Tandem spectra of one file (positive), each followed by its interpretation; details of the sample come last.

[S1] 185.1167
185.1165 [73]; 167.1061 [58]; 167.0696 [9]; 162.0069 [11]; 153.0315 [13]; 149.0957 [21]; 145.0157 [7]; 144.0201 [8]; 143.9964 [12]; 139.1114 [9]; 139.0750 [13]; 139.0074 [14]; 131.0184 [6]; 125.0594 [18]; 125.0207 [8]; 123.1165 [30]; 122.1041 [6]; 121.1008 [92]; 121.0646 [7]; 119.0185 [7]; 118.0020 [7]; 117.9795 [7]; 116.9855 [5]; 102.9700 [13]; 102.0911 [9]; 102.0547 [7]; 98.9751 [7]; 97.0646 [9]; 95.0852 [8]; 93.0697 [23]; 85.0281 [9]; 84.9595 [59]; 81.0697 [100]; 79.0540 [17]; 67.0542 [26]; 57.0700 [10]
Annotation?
Fragment formulas: 167.1061 C10H15O2+, 121.1008 C9H13+, 81.0697 C6H9+. C10H17O3+; most likely C10H16O3 as [M+H]+. No structure assigned. RT = 0.2 min

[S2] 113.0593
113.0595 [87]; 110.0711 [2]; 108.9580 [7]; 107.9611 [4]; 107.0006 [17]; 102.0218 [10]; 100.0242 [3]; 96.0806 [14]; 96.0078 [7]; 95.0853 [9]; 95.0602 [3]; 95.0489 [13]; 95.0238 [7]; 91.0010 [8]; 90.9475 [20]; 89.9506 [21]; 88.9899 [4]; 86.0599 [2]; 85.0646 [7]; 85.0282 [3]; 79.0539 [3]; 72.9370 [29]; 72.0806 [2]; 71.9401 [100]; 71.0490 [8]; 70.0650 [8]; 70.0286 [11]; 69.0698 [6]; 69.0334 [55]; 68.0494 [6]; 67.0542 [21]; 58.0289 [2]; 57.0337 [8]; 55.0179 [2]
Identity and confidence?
C6H9O2+; most likely C6H8O2 as [M+H]+. No structure assigned. RT = 0.2 min

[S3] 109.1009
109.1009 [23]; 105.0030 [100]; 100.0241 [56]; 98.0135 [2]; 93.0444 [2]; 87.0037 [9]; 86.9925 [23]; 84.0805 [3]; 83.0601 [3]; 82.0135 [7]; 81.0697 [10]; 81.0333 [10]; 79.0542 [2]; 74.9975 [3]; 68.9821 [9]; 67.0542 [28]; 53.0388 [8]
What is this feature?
Ion formula C8H13+; adduct and structure open. A better scan would help confirm this. Much of the strong signal is not assigned to this ion. RT = 0.2 min

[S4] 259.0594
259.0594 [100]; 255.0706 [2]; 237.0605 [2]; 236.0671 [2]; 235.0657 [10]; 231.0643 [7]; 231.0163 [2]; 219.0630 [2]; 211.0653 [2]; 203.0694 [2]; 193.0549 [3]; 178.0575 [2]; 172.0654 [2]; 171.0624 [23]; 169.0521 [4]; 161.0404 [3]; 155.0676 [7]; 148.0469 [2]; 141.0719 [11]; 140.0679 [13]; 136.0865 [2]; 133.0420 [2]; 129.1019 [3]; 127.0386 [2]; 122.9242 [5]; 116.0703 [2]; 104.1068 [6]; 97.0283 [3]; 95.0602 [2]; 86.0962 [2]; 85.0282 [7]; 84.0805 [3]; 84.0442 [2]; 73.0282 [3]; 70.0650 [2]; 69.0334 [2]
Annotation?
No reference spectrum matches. No confident formula. Losses from the precursor: CO to 231.0643. Fragments with one fitting formula: 104.1068 C5H14NO+, 85.0282 C4H5O2+, 73.0282 C3H5O2+. RT = 0.2 min

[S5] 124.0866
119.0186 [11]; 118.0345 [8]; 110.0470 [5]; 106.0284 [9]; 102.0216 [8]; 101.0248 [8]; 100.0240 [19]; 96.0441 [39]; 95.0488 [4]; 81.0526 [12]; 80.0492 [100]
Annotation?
C6H10N3+; most likely C6H9N3 as [M+H]+. No structure assigned. RT = 0.3 min

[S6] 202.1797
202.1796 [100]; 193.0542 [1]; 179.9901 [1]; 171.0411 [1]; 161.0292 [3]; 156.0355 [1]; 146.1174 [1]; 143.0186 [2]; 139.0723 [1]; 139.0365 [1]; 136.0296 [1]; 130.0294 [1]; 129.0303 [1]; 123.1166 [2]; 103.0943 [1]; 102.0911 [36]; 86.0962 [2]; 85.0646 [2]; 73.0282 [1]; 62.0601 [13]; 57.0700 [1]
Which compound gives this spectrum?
Fragment formulas: 102.0911 C5H12NO+, 62.0601 C2H8NO+. Likely 4-Hydroxy-1-(2-hydroxyethyl)-2,2,6,6-tetramethylpiperidine, CC1(C)CC(O)CC(C)(C)N1CCO (C11H23NO2, [M+H]+). RT = 0.3 min.
Candidates for C11H23NO2 [M+H]+, with the chance of each: 4-Hydroxy-1-(2-hydroxyethyl)-2,2,6,6-tetramethylpiperidine, CC1(C)CC(O)CC(C)(C)N1CCO, p=76% | 1-(2-hydroxyethyl)-2,2,5,6-tetramethylpiperidin-4-ol, CC1C(O)CC(C)(C)N(CCO)C1C, p=4% | 1-(2-hydroxyethyl)-2,2,5,5-tetramethylpiperidin-4-ol, CC1(C)CN(CCO)C(C)(C)CC1O, p=4% | other, p=16%

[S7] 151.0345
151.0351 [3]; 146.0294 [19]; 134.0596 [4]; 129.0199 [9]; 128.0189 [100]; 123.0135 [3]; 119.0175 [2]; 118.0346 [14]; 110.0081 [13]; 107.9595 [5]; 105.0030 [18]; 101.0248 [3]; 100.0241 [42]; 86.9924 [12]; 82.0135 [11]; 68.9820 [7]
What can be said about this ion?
Probably not a sample metabolite as such: magnesium adduct ion, MgC5H7N2O2+. RT = 0.3 min

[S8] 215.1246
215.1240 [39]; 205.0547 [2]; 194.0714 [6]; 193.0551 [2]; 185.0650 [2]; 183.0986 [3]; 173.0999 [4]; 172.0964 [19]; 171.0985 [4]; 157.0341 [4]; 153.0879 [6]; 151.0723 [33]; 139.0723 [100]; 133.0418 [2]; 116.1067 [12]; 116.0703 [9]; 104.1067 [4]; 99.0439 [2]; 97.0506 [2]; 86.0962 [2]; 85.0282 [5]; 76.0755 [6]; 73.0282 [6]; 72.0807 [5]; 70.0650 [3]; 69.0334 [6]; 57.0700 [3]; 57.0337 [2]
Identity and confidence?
Tentatively 2-N,4-N-bis(methoxymethyl)-1,3,5-triazine-2,4,6-triamine, COCNc1nc(N)nc(NCOC)n1 (C7H14N6O2, [M+H]+). RT = 0.3 min.
Candidates for C7H14N6O2 [M+H]+, with the chance of each: 2-N,4-N-bis(methoxymethyl)-1,3,5-triazine-2,4,6-triamine, COCNc1nc(N)nc(NCOC)n1, p=64% | 2-N,2-N-bis(methoxymethyl)-1,3,5-triazine-2,4,6-triamine, COCN(COC)c1nc(N)nc(N)n1, p=10% | other, p=26%

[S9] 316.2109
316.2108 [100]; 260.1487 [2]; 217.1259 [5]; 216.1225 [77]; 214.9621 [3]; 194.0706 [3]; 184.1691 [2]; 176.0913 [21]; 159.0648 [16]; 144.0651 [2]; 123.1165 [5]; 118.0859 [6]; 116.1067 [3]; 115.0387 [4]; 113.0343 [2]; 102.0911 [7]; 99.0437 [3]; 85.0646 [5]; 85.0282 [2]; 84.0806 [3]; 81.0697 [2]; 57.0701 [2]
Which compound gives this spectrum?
Tentatively COC(=O)CCC(=O)OCCN1C(C)(C)CC(O)CC1(C)C (C16H29NO5, [M+H]+). RT = 0.3 min.
Candidates for C16H29NO5 [M+H]+, with the chance of each: COC(=O)CCC(=O)OCCN1C(C)(C)CC(O)CC1(C)C, p=64% | C=C(CC(=O)OC)OOCCN1C(C)(C)CC(O)CC1(C)C, p=6% | COC(=O)CCC(=O)OCCN1C(C)(C)CCC(O)C1(C)C, p=3% | other, p=27%

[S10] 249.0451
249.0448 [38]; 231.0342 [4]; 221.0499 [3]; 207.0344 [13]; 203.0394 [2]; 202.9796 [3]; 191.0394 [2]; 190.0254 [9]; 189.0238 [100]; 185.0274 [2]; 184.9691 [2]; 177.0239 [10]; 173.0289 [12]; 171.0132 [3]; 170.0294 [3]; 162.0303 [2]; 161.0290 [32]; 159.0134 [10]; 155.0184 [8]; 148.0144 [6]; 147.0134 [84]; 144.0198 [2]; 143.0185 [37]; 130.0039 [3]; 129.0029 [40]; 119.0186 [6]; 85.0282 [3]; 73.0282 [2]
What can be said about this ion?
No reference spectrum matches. No confident formula. Losses from the precursor: C2H2O to 207.0344, C2H4O2 to 189.0238. RT = 0.3 min

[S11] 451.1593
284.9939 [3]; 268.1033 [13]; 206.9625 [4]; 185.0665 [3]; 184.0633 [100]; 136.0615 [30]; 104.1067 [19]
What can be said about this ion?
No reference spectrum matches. No confident formula. Fragments with one fitting formula: 136.0615 C5H6N5+, 104.1067 C5H14NO+. RT = 0.3 min

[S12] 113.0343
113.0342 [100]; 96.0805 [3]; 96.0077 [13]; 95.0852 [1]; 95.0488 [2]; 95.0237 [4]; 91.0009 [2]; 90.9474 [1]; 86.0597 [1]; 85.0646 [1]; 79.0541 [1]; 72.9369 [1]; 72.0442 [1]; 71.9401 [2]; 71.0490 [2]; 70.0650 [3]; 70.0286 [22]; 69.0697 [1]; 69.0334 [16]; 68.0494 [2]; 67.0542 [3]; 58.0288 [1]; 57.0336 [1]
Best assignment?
C4H5N2O2+; most likely C4H4N2O2 as [M+H]+. No structure assigned. A better scan would help confirm this. RT = 0.3 min.
Candidates for C4H4N2O2 [M+H]+, with the chance of each: Uracil, O=c1cc[nH]c(=O)[nH]1, p=24% | 4-iminooxazin-3-one, N=c1cco[nH]c1=O, p=5% | other, p=71%

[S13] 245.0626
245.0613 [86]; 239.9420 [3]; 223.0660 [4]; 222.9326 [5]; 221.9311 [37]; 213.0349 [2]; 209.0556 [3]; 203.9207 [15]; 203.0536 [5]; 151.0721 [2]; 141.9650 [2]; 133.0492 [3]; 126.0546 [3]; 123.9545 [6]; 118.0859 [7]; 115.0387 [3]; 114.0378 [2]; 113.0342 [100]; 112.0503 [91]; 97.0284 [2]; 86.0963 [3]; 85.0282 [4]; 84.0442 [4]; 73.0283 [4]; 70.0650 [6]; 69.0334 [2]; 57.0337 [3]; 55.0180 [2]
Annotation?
Tentative composition C8H14NaO7+. This ion alone may not settle the call. RT = 0.3 min

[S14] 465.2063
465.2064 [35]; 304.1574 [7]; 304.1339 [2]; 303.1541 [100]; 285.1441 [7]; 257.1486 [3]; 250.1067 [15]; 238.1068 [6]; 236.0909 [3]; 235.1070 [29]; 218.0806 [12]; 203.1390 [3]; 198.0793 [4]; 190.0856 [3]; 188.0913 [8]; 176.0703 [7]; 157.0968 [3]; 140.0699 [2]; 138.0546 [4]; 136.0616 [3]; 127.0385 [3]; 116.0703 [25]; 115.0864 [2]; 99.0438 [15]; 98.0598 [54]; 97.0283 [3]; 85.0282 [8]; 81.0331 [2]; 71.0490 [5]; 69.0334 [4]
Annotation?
[M+H]+ of C19H32N2O11; a weak lead is COC1=C(NC(CCC(N)=O)COC2OC(CO)C(O)C(O)C2O)CC(O)(CO)CC1=O or something close to it. RT = 0.3 min.
Candidates for C19H32N2O11 [M+H]+, with the chance of each: COC1=C(NC(CCC(N)=O)COC2OC(CO)C(O)C(O)C2O)CC(O)(CO)CC1=O, p=26% | COC1=C(NC(CCC(N)=O)COC2C(CO)OC(O)C(O)C2O)CC(O)(CO)CC1=O, p=13% | other, p=61%

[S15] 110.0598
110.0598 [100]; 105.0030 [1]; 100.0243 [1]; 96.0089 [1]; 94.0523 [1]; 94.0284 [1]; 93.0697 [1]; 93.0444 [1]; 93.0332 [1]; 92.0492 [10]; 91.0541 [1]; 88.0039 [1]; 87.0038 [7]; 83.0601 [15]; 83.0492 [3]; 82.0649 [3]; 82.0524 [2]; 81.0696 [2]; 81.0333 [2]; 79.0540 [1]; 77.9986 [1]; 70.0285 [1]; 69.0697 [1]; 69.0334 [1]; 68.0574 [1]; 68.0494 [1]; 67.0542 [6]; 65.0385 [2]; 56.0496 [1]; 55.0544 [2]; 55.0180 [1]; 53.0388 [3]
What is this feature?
Fragment formulas: 92.0492 C6H6N+, 83.0492 C5H7O+, 82.0649 C5H8N+, 67.0542 C5H7+, 55.0544 C4H7+, 53.0388 C4H5+. Ion formula C6H8NO+; adduct and structure open. RT = 0.3 min

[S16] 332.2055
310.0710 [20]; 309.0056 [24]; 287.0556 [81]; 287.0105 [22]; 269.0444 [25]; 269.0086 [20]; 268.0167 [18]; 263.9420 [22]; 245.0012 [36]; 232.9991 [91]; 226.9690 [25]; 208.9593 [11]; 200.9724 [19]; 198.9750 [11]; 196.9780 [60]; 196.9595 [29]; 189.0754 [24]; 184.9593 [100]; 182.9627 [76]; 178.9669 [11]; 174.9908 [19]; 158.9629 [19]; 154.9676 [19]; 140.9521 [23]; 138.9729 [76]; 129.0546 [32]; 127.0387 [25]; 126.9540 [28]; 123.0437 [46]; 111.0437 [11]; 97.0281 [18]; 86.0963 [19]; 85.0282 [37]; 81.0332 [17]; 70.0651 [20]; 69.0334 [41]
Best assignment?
Tentative composition C16H30NO6+. A better scan would help confirm this. Much of the strong signal is not assigned to this ion. RT = 0.4 min

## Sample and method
Sample origin: Alternaria
Acquired on: Q Exactive
This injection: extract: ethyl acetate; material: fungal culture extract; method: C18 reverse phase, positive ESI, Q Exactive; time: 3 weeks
Study: Chemical and Genetic Fungal Diversity
